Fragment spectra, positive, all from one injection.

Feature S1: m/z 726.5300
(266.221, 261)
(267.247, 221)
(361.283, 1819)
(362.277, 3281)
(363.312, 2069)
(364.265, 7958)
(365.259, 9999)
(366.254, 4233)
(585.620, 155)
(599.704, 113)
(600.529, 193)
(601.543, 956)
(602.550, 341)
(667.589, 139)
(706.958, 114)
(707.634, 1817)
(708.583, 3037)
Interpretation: Ion formula probably C41H75NO7P+. What was isolated is the M+2 isotope of that ion. Eluted at 55.2 min.

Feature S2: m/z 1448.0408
(93.069, 424) C7H9+
(95.085, 465) C7H11+
(105.070, 403) C8H9+
(107.085, 562) C8H11+
(109.101, 545) C8H13+
(117.071, 374)
(119.086, 1014) C9H11+
(121.101, 775) C9H13+
(123.016, 251)
(123.116, 323)
(129.054, 396)
(131.085, 776) C10H11+
(133.101, 741) C10H13+
(135.117, 538) C10H15+
(145.101, 289)
(147.117, 390)
(149.133, 304)
(157.102, 395)
(159.114, 290)
(161.132, 358)
(168.896, 260)
(171.117, 350)
(175.148, 288)
(199.147, 392)
(203.179, 1940) C15H23+
(266.284, 1435) C18H36N+
(269.227, 589)
(279.266, 1428)
(287.237, 346)
(361.274, 9999) C23H37O3+
(364.261, 3381) C18H39NO4P+
(483.660, 239)
(577.251, 328)
(583.514, 608)
(826.057, 248)
(1444.089, 265)
Interpretation: Tentatively the lipid PE O-36:5 (C41H74NO7P, [2M+H]+). This ion alone may not settle the call. Eluted at 55.3 min.

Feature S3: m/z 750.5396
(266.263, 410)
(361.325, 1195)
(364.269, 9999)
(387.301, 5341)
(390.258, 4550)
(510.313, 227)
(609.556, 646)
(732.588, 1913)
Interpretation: The ion is C43H77NO7P+. Eluted at 55.5 min.

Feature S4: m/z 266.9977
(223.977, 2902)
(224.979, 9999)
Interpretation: Reads as inorganic or metal-containing ion. A better scan would help confirm this. Eluted at 55.6 min.

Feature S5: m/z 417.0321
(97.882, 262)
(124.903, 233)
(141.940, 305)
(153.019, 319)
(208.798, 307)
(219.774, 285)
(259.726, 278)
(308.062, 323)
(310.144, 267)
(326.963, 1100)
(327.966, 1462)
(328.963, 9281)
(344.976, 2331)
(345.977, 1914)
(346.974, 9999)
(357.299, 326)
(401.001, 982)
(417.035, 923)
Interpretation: Reads as inorganic or metal-containing ion. Eluted at 55.6 min.

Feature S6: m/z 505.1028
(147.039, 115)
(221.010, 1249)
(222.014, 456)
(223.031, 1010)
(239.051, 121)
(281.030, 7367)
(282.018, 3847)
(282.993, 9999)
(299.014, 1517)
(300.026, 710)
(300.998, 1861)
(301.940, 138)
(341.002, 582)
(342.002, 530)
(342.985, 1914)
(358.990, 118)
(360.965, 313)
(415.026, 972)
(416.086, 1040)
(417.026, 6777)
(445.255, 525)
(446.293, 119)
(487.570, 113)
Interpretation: Reads as siloxane background ion. A better scan would help confirm this. Eluted at 55.7 min.

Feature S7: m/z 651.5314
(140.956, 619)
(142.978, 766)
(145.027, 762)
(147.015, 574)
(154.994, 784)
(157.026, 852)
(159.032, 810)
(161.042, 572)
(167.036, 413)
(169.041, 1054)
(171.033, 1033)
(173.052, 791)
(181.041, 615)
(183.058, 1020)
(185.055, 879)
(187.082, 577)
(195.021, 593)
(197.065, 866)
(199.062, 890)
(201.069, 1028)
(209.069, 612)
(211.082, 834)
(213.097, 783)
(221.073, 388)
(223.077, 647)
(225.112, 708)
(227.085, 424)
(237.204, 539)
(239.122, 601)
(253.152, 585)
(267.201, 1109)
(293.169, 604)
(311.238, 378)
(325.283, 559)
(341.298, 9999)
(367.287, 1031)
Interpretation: Ion formula probably C43H71O4+. A better scan would help confirm this. Some main peaks are unassigned, so the spectrum may be mixed. Eluted at 56.1 min.

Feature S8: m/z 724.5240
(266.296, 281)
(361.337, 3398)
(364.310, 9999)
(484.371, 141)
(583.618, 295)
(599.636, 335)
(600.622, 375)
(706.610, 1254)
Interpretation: The ion is C41H75NO7P+. A better scan would help confirm this. Eluted at 56.2 min.

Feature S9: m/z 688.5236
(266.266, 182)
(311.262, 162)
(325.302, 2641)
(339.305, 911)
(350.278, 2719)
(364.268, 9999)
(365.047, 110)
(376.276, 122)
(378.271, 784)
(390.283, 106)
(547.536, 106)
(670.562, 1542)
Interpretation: The ion is C38H75NO7P+. A better scan would help confirm this. Eluted at 56.3 min.

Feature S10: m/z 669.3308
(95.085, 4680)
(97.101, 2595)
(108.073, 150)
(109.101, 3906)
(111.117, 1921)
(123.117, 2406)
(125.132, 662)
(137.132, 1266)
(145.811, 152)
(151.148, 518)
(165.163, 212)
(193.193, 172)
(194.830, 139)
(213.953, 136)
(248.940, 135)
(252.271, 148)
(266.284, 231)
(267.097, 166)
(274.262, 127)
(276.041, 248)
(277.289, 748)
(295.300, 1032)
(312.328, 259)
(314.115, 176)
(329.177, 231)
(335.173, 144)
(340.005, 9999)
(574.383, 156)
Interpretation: Fragments with one fitting formula: 151.148 C11H19+, 137.132 C10H17+, 125.132 C9H17+, 123.117 C9H15+, 111.117 C8H15+, 109.101 C8H13+, 97.101 C7H13+, 95.085 C7H11+. Eluted at 56.5 min.

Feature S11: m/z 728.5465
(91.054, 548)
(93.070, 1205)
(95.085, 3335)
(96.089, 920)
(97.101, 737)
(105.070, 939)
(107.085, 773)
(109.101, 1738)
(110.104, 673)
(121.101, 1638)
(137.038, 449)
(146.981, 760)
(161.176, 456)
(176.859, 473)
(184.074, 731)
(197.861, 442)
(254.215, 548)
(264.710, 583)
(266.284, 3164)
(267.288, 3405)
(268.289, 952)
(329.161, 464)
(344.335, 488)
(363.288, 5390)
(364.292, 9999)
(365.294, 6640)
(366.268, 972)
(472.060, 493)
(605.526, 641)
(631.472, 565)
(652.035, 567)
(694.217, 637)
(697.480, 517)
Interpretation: Fragments with one fitting formula: 121.101 C9H13+, 109.101 C8H13+, 105.070 C8H9+, 97.101 C7H13+, 95.085 C7H11+, 93.070 C7H9+, 91.054 C7H7+. Eluted at 56.5 min.

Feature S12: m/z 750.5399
(184.051, 503)
(185.057, 120)
(266.282, 192)
(294.334, 242)
(359.295, 2842) C24H39O2+
(361.336, 137)
(364.308, 4824)
(387.343, 2012)
(390.339, 462)
(392.331, 9999) C28H42N+
(482.324, 139)
(609.591, 505)
(625.643, 133)
(706.544, 122)
(732.598, 1897)
Interpretation: Ion formula probably C43H77NO7P+. A better scan would help confirm this. Eluted at 56.6 min.

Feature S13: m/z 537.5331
(281.296, 2336) C18H37N2+
(282.279, 9999) C18H36NO+
(283.282, 1102)
(299.306, 4072) C18H39N2O+
(300.309, 429)
(537.536, 118) C34H69N2O2+ precursor
Interpretation: Tentatively N-[2-(hexadecanoylamino)ethyl]hexadecanamide, CCCCCCCCCCCCCCCC(=O)NCCNC(=O)CCCCCCCCCCCCCCC or a related isomer (C34H68N2O2, [M+H]+). Eluted at 57.3 min.
Ranked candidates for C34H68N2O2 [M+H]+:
- 68% N-[2-(hexadecanoylamino)ethyl]hexadecanamide, CCCCCCCCCCCCCCCC(=O)NCCNC(=O)CCCCCCCCCCCCCCC
- 32% not listed

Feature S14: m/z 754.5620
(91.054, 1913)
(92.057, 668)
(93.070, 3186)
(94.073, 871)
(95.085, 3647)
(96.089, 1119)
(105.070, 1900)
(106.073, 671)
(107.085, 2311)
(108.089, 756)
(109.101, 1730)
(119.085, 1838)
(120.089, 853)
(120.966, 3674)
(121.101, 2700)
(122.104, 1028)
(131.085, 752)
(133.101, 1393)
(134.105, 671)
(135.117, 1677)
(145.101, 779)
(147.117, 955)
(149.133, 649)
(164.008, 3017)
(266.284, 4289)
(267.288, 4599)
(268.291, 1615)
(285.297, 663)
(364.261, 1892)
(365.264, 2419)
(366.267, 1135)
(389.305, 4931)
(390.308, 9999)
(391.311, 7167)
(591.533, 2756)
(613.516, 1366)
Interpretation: Fragments with one fitting formula: 149.133 C11H17+, 147.117 C11H15+, 145.101 C11H13+, 135.117 C10H15+, 133.101 C10H13+, 131.085 C10H11+, 121.101 C9H13+, 119.085 C9H11+, 109.101 C8H13+, 107.085 C8H11+, 105.070 C8H9+, 95.085 C7H11+, 93.070 C7H9+, 91.054 C7H7+. Eluted at 57.4 min.

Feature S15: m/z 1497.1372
(98.984, 146)
(104.106, 142)
(125.000, 646) C2H6O4P+
(170.943, 107)
(175.852, 105)
(184.073, 9999) C5H15NO4P+
(185.077, 2810)
(186.078, 1708)
(187.081, 160)
(196.980, 111)
(198.090, 129)
(276.697, 124)
(504.215, 136)
(639.724, 103)
(659.805, 111)
(1081.829, 136)
(1162.572, 123)
(1435.525, 131)
Interpretation: Ion formula probably C82H164NO17P2+. A better scan would help confirm this. Eluted at 57.4 min.

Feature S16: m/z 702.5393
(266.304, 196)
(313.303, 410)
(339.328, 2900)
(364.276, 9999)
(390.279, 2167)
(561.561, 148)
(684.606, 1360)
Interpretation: Ion formula probably C39H77NO7P+. Eluted at 57.5 min.

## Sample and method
Organism or sample type: Homo sapiens
Instrument: LTQ Orbitrap Velos
This injection: treatment: mock infection; method: lipidomics, positive mode; time: 3 hours; material: Calu-3 2B4 cells
Dataset: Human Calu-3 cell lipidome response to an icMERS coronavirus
